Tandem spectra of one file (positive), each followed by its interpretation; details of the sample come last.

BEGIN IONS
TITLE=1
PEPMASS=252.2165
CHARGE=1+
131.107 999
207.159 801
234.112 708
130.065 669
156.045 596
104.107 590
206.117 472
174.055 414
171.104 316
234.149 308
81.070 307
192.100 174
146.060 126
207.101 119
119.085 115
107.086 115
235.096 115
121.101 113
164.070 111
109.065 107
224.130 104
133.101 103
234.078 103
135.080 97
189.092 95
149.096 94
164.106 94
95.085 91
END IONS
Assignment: Low-mass fragments fit 104.107 C5H14NO+. Formula: undetermined. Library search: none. RT 4.7 min.

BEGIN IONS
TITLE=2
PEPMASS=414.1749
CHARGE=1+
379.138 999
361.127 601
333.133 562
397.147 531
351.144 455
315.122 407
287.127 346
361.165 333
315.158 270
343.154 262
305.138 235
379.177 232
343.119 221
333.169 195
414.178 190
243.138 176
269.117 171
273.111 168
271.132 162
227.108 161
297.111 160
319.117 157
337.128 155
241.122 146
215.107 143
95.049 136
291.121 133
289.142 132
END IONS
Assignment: Low-mass fragments fit 95.049 C6H7O+. Formula: undetermined. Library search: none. RT 4.7 min.

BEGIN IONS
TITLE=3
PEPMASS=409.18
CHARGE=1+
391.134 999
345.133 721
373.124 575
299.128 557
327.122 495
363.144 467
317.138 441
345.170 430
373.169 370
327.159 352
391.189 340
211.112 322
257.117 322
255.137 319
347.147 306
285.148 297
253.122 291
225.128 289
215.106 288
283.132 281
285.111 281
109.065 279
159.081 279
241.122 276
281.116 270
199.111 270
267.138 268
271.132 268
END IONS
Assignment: Low-mass fragments fit 109.065 C7H9O+. Formula: undetermined. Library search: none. RT 4.8 min.

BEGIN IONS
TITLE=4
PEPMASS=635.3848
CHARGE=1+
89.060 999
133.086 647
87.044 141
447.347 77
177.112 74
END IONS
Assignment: Low-mass fragments fit 133.086 C6H13O3+, 89.060 C4H9O2+, 87.044 C4H7O2+. Formula: undetermined. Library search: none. RT 4.8 min.

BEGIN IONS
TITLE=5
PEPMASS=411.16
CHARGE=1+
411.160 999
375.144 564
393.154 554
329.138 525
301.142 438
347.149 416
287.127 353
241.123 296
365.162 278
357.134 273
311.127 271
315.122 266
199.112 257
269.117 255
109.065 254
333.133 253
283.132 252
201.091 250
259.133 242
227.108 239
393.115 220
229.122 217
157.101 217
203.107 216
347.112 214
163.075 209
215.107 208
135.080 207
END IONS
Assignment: Likely metal adduct ion. RT 4.9 min.

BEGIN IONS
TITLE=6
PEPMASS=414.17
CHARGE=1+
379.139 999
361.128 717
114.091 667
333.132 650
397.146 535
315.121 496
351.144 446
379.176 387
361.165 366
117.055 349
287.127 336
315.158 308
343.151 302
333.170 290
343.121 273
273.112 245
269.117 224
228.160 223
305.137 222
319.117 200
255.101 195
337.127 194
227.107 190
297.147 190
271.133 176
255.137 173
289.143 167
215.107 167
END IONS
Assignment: Likely metal adduct ion. RT 4.9 min.

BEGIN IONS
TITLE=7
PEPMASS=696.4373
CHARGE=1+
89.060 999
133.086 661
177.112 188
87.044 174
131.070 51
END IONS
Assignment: Low-mass fragments fit 133.086 C6H13O3+, 131.070 C6H11O3+, 89.060 C4H9O2+, 87.044 C4H7O2+. Formula: undetermined. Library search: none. RT 4.9 min.

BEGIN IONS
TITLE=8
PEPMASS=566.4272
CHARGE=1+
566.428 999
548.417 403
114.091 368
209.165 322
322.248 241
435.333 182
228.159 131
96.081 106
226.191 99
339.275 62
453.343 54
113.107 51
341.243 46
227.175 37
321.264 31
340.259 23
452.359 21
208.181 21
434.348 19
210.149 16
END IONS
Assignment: Low-mass fragments fit 114.091 C6H12NO+, 113.107 C6H13N2+, 96.081 C6H10N+. Formula: undetermined. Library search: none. RT 4.9 min.

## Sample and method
Source given for the study: environmental samples
Mass spectrometer: Q Exactive
Material: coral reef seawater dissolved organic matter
Extract: PPL solid phase extraction
Setting: coral reef
Study: Coral Reef DOM - HRAMP
